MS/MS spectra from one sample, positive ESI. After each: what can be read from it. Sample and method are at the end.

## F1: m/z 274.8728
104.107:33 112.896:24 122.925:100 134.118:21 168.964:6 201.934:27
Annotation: Unassigned. Retention 14 s.

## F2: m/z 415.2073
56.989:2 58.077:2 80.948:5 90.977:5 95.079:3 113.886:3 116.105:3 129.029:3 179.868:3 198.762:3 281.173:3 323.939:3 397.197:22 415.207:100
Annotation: Precursor loses H2O to 397.197. Ranked ion formulas (unconfirmed): C19H31N2O8+ (score 0.46, explains 24%). Retention 232 s.

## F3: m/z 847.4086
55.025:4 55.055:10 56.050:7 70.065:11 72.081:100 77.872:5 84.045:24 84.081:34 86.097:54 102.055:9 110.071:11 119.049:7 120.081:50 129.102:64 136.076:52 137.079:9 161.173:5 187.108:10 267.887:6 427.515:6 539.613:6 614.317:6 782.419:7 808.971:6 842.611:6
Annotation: Unassigned. Retention 265 s.

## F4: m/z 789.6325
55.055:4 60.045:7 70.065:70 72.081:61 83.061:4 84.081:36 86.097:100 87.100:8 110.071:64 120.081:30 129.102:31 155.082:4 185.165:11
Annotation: Not annotated. Retention 266 s.

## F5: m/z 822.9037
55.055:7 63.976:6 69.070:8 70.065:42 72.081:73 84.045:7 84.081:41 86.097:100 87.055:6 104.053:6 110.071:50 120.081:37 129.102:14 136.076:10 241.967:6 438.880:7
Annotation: No annotation. Retention 285 s.

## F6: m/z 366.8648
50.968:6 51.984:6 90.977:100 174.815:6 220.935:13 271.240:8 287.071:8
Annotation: Reads as inorganic or metal-containing ion. Estimated probability 0.65. Retention 351 s.

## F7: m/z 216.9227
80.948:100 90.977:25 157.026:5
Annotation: Reads as salt cluster ion (C2H2O4ClNa4+). Estimated probability 0.97. Retention 356 s.
